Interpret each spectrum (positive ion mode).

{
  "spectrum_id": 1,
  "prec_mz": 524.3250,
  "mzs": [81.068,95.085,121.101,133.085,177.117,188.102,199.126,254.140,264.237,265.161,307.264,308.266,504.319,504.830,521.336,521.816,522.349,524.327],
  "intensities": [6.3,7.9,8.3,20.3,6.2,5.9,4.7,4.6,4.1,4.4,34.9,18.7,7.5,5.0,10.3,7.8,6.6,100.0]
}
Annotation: Neutral losses: HF to 504.319. Low-mass fragments fit 121.101 C9H13+, 95.085 C7H11+. Retention 354 s.

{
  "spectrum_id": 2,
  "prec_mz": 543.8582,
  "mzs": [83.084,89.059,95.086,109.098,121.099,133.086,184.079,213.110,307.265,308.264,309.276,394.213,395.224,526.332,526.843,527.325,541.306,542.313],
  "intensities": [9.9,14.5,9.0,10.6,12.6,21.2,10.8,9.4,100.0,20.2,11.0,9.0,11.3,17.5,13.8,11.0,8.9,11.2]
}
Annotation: Low-mass fragments fit 133.086 C6H13O3+, 95.086 C7H11+. Retention 354 s.

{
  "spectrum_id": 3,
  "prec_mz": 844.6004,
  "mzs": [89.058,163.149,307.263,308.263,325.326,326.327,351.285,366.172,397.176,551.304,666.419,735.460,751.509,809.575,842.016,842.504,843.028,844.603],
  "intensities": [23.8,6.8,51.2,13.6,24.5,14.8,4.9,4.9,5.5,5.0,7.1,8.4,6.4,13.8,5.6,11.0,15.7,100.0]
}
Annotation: Low-mass fragments fit 163.149 C12H19+. Retention 356 s.

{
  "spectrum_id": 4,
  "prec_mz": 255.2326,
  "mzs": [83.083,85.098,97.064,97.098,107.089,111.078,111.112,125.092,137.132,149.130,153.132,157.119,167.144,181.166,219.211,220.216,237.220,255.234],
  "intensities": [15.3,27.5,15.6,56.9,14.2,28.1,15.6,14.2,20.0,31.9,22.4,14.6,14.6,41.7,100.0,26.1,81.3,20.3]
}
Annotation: Ion formula C16H31O2+; adduct and structure open. Some main peaks are unassigned, so the spectrum may be mixed. Retention 348 s.

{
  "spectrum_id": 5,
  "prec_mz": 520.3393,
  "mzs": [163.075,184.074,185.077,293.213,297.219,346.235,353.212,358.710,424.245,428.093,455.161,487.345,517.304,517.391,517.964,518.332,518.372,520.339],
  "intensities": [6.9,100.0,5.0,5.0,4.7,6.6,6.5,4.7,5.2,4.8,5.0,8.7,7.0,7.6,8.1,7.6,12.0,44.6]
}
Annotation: A weak lead: LPC 18:2, C26H50NO7P, [M+H]+. Retention 341 s.
Peaks: 163.075 C10H11O2+ | 184.074 C5H15NO4P+ | 297.219 C14H34O4P+ | 424.245 C19H39NO7P+ | 520.339 C26H51NO7P+ precursor

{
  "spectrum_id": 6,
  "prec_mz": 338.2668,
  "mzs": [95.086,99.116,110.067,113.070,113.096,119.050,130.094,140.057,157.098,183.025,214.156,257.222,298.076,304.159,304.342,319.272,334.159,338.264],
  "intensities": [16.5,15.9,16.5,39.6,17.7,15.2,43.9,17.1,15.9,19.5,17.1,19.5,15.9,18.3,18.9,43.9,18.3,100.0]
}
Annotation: Low-mass fragments fit 113.096 C7H13O+, 95.086 C7H11+. Retention 347 s.

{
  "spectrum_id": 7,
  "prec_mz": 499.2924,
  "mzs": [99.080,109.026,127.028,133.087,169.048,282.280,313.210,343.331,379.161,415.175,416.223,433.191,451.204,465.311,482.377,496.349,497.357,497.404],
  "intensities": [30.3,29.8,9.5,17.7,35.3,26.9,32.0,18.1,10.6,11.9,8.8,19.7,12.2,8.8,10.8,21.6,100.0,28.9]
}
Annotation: Tentative composition C26H43O9+. This scan alone may not settle the call. Some main peaks are unassigned, so the spectrum may be mixed. Retention 348 s.

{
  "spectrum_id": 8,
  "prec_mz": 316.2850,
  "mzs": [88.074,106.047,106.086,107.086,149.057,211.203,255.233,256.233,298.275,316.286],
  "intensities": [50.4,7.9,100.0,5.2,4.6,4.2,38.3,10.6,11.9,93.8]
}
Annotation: Ion C18H38NO3+, likely [M+H]+ of C18H37NO3; structure open. This scan alone may not settle the call. Retention 345 s.
Peaks: 106.086 C4H12NO2+ | 255.233 C16H31O2+ | 298.275 C18H36NO2+ | 316.286 C18H38NO3+ precursor
Ranked candidates for C18H37NO3 [M+H]+: N,N-bis(2-hydroxyethyl)tetradecanamide, CCCCCCCCCCCCCC(=O)N(CCO)CCO 0.13 | something else 0.87

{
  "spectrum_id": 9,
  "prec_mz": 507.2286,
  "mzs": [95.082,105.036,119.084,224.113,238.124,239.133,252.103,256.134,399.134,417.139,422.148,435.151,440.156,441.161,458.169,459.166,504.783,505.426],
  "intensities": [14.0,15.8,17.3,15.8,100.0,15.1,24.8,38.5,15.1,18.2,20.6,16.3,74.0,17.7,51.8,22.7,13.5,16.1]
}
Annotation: Tentative composition C32H31N2O4+. Retention 337 s.

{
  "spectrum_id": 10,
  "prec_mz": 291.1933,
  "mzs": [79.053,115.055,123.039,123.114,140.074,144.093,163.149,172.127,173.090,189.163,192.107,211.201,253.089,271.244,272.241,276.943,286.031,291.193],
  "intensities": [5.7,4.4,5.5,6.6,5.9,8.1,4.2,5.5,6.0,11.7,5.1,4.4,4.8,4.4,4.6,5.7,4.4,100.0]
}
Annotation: Tentative composition C16H28NaO3+. Another ion of the same compound would help confirm this. Retention 349 s.

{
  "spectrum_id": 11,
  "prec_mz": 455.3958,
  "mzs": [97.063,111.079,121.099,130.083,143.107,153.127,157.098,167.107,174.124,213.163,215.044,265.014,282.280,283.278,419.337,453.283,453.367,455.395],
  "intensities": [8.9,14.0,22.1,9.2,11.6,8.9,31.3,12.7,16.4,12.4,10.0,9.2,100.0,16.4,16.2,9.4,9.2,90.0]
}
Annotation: Low-mass fragments fit 174.124 C7H16N3O2+, 143.107 C8H15O2+. Retention 336 s.

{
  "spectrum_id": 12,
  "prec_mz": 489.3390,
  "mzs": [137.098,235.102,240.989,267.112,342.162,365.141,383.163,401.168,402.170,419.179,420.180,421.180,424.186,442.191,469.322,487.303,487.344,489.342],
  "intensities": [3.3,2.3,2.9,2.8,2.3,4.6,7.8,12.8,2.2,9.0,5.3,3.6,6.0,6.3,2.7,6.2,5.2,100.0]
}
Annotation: Ion formula C24H50NaO8+; adduct and structure open. Another ion of the same compound would help confirm this. Retention 344 s.

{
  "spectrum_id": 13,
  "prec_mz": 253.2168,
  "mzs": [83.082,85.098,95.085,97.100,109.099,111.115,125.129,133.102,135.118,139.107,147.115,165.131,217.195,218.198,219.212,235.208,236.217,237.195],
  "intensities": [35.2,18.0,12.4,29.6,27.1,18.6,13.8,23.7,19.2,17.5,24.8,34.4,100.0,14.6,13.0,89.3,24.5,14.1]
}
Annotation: Ion formula C16H29O2+; adduct and structure open. Retention 337 s.

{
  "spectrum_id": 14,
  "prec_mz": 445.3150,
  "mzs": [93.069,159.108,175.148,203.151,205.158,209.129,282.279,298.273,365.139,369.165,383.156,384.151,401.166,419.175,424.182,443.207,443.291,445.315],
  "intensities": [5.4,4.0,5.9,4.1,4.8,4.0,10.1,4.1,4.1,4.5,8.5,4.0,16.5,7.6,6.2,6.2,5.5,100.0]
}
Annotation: Unknown. Retention 345 s.

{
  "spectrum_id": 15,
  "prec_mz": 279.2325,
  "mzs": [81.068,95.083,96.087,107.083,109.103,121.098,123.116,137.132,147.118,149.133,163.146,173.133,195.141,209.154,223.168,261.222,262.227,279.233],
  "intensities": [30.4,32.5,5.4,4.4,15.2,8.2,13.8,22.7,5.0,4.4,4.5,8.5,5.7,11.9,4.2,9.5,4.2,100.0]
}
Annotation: Ion formula C18H31O2+; adduct and structure open. This scan alone may not settle the call. Retention 343 s.

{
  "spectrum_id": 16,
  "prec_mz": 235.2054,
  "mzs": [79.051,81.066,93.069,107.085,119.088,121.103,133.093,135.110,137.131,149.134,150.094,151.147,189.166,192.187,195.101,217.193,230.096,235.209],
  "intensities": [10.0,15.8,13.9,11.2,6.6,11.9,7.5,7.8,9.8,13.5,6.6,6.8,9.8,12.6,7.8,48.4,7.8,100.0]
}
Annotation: Low-mass fragments fit 107.085 C8H11+. Retention 337 s.

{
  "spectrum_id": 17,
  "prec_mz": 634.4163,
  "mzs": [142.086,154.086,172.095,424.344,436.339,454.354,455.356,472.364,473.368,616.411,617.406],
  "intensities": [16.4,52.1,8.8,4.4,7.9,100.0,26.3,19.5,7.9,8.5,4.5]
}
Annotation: Neutral losses: C6H10O5 to 472.364, C6H12O6 to 454.354. Retention 350 s.

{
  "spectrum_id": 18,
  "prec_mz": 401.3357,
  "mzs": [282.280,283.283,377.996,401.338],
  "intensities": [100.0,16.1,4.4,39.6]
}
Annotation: Tentatively CCCCCCCCCCCCCCCC(=O)NCCN(CCO)CC(=O)O or a related isomer (C22H44N2O4, [M+H]+). Class: Carboxylic acids and derivatives. This scan alone may not settle the call. Retention 346 s.
Peaks: 282.280 C18H36NO+ | 401.338 C22H45N2O4+ precursor
Ranked candidates for C22H44N2O4 [M+H]+: CCCCCCCCCCCCCCCC(=O)NCCN(CCO)CC(=O)O 0.57 | something else 0.43

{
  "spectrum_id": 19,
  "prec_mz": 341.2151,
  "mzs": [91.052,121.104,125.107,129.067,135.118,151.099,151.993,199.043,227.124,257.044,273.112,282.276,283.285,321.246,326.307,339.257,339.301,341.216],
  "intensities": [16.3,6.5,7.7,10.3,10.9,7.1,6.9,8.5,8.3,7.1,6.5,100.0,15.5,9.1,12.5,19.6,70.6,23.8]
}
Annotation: Low-mass fragments fit 135.118 C10H15+, 125.107 C7H13N2+. Retention 351 s.

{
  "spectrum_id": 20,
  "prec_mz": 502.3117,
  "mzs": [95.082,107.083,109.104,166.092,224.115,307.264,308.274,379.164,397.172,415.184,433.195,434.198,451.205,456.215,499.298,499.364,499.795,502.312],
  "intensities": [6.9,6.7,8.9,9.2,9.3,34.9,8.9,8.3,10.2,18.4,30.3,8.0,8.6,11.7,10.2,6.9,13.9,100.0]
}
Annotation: Tentative composition C27H45NNaO6+. This scan alone may not settle the call. Retention 355 s.

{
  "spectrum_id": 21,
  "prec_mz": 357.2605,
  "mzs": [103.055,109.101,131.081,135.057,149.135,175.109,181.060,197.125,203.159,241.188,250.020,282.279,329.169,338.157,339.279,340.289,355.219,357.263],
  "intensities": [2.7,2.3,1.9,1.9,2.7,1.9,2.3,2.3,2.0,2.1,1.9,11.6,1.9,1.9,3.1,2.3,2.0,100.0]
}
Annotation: Ion formula C18H38NaO5+; adduct and structure open. Another ion of the same compound would help confirm this. Retention 341 s.

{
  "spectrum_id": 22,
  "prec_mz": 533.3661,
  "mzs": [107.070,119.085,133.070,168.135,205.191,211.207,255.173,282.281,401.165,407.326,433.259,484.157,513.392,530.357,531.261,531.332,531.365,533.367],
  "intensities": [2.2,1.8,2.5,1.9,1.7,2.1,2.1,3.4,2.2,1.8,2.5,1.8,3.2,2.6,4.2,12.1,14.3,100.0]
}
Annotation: Tentative composition C26H54NaO9+. Another ion of the same compound would help confirm this. Retention 344 s.

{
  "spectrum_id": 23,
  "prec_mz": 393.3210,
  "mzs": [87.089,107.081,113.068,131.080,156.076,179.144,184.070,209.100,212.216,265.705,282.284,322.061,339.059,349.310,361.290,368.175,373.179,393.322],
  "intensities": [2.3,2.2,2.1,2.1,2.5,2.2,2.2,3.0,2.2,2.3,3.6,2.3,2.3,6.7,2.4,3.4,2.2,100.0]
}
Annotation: Low-mass fragments fit 156.076 C6H10N3O2+, 107.081 C3H11N2O2+. Retention 352 s.

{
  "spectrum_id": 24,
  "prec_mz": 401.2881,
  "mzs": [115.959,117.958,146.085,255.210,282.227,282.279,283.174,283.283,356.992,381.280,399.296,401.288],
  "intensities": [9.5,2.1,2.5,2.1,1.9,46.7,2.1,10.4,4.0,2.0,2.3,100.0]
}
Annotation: Tentative composition C20H42NaO6+. Another ion of the same compound would help confirm this. Retention 344 s.

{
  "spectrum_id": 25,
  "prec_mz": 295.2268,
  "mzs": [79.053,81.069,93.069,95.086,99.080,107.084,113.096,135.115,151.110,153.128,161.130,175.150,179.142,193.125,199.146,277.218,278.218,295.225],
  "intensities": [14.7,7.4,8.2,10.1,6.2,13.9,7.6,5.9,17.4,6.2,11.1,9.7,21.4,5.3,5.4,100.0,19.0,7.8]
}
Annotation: Ion C18H31O3+, likely [M+H]+ of C18H30O3; structure open. Retention 356 s.
